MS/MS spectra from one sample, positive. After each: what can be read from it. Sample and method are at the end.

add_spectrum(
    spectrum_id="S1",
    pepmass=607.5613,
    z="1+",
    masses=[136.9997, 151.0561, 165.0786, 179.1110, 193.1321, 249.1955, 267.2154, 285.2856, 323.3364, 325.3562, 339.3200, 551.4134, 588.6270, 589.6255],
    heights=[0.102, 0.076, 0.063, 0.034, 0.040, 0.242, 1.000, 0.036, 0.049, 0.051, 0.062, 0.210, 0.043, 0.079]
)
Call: The ion is C39H75O4+. A better scan would help confirm this. Retention time: 3915 s.

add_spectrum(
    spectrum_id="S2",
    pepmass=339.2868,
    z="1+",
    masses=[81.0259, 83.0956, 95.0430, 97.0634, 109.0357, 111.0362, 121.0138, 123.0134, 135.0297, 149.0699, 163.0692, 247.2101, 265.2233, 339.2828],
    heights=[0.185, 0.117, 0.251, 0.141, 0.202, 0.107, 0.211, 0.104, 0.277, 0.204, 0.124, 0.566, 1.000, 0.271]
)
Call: The ion is C21H39O3+. A better scan would help confirm this. Some main peaks are unassigned, so the spectrum may be mixed. Retention time: 3916 s.

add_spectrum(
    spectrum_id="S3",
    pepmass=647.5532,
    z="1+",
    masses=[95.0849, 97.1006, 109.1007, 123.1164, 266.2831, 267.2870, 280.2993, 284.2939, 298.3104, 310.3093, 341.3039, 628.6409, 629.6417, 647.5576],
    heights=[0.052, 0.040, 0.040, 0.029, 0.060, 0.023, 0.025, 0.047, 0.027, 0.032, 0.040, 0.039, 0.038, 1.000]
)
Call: Likely formula C39H76O5 ([M+Na]+, ion C39H76NaO5+). Retention time: 3917 s.

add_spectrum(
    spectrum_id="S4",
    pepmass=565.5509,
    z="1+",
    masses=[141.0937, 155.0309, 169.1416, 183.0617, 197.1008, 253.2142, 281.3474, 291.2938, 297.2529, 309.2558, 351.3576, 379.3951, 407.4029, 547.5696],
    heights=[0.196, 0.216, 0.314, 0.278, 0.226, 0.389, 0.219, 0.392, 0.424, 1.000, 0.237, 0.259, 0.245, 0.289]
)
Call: Best ion formula, uncertain: C37H73O3+. Another ion of the same compound would help confirm this. Retention time: 3920 s.

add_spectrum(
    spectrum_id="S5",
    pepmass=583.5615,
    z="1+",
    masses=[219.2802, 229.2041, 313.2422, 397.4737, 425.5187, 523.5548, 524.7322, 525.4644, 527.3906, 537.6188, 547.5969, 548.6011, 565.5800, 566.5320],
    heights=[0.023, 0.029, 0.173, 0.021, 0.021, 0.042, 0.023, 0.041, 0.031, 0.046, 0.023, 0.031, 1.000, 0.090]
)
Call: Best ion formula, uncertain: C37H75O4+. A better scan would help confirm this. Retention time: 3921 s.

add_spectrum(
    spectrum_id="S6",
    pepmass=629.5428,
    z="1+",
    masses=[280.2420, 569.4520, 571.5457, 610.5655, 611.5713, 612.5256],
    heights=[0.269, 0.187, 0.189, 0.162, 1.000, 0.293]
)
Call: Likely inorganic or metal-containing ion. Confidence 0.65. Retention time: 3924 s.

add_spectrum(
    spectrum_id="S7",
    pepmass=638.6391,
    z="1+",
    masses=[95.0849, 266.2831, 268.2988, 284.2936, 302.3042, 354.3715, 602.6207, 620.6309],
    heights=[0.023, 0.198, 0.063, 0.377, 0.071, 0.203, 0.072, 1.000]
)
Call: Likely the lipid Cer 41:0;O2 (C41H83NO3, [M+H]+). Confidence 0.82. Retention time: 3927 s.
Peaks: 620.6309 C41H82NO2+ loss of H2O; 602.6207 C41H80NO+ loss of 2 H2O; 354.3715 C23H48NO+; 302.3042 C18H40NO2+; 284.2936 C18H38NO+; 268.2988 C18H38N+; 266.2831 C18H36N+

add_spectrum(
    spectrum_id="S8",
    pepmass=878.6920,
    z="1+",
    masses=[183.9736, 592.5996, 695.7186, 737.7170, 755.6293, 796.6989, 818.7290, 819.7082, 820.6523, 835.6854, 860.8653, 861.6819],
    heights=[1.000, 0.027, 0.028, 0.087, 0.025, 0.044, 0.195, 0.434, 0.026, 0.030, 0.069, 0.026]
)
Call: Best ion formula, uncertain: C52H97NO7P+. A better scan would help confirm this. Retention time: 3929 s.

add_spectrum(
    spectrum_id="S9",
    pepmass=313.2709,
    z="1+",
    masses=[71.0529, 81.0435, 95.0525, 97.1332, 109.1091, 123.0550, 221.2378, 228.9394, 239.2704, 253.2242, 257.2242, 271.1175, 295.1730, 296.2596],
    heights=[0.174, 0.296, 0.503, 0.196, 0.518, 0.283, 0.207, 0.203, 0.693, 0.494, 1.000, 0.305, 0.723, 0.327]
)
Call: Best ion formula, uncertain: C19H37O3+. Some main peaks are unassigned, so the spectrum may be mixed. Retention time: 3931 s.

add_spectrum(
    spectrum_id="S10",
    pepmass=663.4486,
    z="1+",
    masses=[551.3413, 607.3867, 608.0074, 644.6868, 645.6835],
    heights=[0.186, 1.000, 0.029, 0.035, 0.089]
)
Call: [M+H]+ of C42H63O4P, probably Tris(2,4-di-tert-butylphenyl)phosphate, CC(C)(C)c1ccc(OP(=O)(Oc2ccc(C(C)(C)C)cc2C(C)(C)C)Oc2ccc(C(C)(C)C)cc2C(C)(C)C)c(C(C)(C)C)c1. A better scan would help confirm this. Confidence 0.74. Retention time: 3932 s.
Possible structures for C42H63O4P [M+H]+ (probability): Tris(2,4-di-tert-butylphenyl)phosphate, CC(C)(C)c1ccc(OP(=O)(Oc2ccc(C(C)(C)C)cc2C(C)(C)C)Oc2ccc(C(C)(C)C)cc2C(C)(C)C)c(C(C)(C)C)c1, p=0.74; tris(3,5-ditert-butylphenyl) phosphate, CC(C)(C)c1cc(OP(=O)(Oc2cc(C(C)(C)C)cc(C(C)(C)C)c2)Oc2cc(C(C)(C)C)cc(C(C)(C)C)c2)cc(C(C)(C)C)c1, p=0.04; none of these, p=0.22
Peaks: 607.3867 C38H56O4P+ loss of C4H8

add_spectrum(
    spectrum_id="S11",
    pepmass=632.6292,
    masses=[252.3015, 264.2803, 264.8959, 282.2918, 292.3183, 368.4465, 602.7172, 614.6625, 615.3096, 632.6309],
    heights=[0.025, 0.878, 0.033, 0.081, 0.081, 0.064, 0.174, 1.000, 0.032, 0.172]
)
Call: The ion is C42H82NO2+. A better scan would help confirm this. Retention time: 3934 s.

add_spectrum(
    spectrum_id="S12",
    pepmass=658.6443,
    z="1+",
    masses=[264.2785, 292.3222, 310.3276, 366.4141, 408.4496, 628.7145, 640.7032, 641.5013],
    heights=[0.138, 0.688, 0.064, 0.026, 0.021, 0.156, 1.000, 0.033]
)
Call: The ion is C44H84NO2+. A better scan would help confirm this. Some main peaks are unassigned, so the spectrum may be mixed. Retention time: 3935 s.

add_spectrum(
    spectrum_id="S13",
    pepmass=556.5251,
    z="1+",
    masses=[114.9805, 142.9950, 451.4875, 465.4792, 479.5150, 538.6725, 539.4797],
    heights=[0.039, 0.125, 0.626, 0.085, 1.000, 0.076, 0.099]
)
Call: Best ion formula, uncertain: C34H70NO4+. Retention time: 3935 s.

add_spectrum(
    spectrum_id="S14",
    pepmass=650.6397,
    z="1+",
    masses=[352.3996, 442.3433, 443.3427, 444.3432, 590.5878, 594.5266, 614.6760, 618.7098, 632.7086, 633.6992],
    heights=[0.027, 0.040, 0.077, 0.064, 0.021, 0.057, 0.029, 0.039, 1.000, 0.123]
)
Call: Best ion formula, uncertain: C42H84NO3+. Retention time: 3937 s.

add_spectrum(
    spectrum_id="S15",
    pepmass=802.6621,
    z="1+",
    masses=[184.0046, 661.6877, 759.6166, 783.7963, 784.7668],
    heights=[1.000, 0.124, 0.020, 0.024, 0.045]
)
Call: Best ion formula, uncertain: C46H93NO7P+. A better scan would help confirm this. Retention time: 3941 s.

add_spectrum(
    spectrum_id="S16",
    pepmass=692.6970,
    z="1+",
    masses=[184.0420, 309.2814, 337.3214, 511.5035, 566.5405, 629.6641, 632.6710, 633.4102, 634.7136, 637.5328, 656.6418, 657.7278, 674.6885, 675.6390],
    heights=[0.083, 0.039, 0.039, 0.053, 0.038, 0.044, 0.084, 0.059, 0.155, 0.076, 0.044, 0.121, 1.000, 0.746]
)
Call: Likely inorganic or metal-containing ion. Confidence 0.65. Retention time: 3943 s.

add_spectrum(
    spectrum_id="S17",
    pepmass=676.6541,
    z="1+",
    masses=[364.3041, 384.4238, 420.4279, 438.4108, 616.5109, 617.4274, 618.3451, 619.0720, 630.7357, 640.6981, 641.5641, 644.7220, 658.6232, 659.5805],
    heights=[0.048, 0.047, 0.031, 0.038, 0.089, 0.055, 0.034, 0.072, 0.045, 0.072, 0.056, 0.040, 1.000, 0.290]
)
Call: The ion is C44H86NO3+. A better scan would help confirm this. Confidence 0.98. Retention time: 3944 s.
Peaks: 658.6232 C44H82O3+•

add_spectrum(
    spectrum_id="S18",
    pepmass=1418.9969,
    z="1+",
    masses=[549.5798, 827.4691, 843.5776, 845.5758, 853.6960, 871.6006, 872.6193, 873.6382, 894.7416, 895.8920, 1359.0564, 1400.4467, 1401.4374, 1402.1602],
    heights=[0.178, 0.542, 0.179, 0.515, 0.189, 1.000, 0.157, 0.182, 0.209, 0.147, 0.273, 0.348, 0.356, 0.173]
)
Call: Best ion formula, uncertain: C77H146NO17P2+. Some main peaks are unassigned, so the spectrum may be mixed. Retention time: 3948 s.

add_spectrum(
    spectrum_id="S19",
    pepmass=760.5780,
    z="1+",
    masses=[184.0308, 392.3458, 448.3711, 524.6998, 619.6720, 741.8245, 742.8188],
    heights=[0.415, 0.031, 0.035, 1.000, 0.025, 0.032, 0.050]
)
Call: Best ion formula, uncertain: C42H83NO8P+. Some main peaks are unassigned, so the spectrum may be mixed. Retention time: 3950 s.

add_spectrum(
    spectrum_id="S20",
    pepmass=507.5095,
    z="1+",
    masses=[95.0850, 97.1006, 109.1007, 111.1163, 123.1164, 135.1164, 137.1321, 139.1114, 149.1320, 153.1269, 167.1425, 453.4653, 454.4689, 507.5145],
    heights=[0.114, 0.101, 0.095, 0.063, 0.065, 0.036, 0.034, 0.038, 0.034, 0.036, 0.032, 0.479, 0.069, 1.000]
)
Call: Best ion formula, uncertain: C34H67O2+. Confidence 0.52. Retention time: 3953 s.
Peaks: 507.5145 C34H67O2+ precursor; 453.4653 C30H61O2+ loss of C4H6; 167.1425 C11H19O+; 153.1269 C10H17O+; 149.1320 C11H17+; 139.1114 C9H15O+; 137.1321 C10H17+; 135.1164 C10H15+; 123.1164 C9H15+; 111.1163 C8H15+; 109.1007 C8H13+; 97.1006 C7H13+; 95.0850 C7H11+

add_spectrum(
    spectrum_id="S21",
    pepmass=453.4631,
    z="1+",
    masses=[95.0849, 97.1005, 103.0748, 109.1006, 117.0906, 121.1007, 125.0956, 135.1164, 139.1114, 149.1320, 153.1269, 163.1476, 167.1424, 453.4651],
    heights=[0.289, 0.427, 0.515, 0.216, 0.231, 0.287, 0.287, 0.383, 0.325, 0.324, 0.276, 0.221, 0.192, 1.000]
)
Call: Best ion formula, uncertain: C30H61O2+. Confidence 0.81. Retention time: 3954 s.
Peaks: 453.4651 C30H61O2+ precursor; 167.1424 C11H19O+; 163.1476 C12H19+; 153.1269 C10H17O+; 149.1320 C11H17+; 139.1114 C9H15O+; 135.1164 C10H15+; 125.0956 C8H13O+; 121.1007 C9H13+; 117.0906 C6H13O2+; 109.1006 C8H13+; 103.0748 C5H11O2+; 97.1005 C7H13+; 95.0849 C7H11+

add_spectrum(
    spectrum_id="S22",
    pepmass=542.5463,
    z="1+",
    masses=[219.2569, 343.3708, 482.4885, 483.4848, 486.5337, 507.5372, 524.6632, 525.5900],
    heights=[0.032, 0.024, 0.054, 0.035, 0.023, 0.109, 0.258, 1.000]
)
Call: Best ion formula, uncertain: C34H72NO3+. A better scan would help confirm this. Some main peaks are unassigned, so the spectrum may be mixed. Retention time: 3954 s.

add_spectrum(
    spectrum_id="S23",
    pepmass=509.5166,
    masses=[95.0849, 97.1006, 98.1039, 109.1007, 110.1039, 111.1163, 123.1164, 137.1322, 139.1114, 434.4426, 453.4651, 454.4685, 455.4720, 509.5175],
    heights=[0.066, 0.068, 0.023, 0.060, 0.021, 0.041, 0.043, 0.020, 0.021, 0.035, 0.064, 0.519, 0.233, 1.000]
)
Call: Low-mass fragments fit 123.1164 C9H15+, 111.1163 C8H15+, 109.1007 C8H13+, 97.1006 C7H13+, 95.0849 C7H11+. Retention time: 3958 s.

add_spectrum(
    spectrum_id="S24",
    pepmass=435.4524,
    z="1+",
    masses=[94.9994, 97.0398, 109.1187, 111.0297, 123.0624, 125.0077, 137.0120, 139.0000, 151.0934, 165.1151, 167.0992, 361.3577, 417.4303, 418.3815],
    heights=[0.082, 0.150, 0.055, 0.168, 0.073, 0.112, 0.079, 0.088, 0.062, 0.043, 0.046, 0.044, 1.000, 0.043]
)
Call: The ion is C30H59O+. A better scan would help confirm this. Some main peaks are unassigned, so the spectrum may be mixed. Retention time: 3959 s.

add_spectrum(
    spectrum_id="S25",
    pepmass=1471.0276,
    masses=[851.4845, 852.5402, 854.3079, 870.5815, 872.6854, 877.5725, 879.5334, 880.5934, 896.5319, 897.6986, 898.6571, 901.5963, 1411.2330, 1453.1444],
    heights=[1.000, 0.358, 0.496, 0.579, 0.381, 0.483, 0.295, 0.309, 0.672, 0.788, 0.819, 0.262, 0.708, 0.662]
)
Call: Best ion formula, uncertain: C81H150NO17P2+. Some main peaks are unassigned, so the spectrum may be mixed. Retention time: 3968 s.

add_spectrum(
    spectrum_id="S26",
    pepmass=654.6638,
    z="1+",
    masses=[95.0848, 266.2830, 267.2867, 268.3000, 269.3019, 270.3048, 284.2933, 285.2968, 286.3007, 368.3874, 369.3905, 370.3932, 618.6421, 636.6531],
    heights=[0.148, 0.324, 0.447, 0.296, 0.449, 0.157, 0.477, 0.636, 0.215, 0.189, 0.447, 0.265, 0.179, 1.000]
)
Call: Low-mass fragments fit 95.0848 C7H11+. Retention time: 3977 s.

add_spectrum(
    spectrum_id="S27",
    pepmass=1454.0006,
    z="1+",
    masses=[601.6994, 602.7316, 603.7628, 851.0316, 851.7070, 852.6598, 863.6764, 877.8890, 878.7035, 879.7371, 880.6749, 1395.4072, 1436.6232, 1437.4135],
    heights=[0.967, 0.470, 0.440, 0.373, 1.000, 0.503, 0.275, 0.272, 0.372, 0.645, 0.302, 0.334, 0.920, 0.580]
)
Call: Best ion formula, uncertain: C81H147O17P2+. Another ion of the same compound would help confirm this. Some main peaks are unassigned, so the spectrum may be mixed. Retention time: 3979 s.

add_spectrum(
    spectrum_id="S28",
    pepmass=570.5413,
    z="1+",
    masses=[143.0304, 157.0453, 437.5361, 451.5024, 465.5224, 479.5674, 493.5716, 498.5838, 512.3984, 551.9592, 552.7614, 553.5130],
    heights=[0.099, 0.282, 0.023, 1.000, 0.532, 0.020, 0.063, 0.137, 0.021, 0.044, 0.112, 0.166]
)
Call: Best ion formula, uncertain: C35H72NO4+. A better scan would help confirm this. Some main peaks are unassigned, so the spectrum may be mixed. Retention time: 3983 s.

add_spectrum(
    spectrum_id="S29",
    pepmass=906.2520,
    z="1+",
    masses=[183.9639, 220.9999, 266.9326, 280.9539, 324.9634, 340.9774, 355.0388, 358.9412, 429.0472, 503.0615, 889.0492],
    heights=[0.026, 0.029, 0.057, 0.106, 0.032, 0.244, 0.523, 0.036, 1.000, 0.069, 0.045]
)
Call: Likely siloxane background ion. A better scan would help confirm this. Confidence 0.93. Retention time: 3989 s.

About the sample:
Source: Homo sapiens
Instrument: LTQ Orbitrap Velos
Time: 24 hours
Material: Calu-3 2B4 cells
Treatment: MERS-CoV delta4b mutant infection
Method: lipidomics, positive mode
Title: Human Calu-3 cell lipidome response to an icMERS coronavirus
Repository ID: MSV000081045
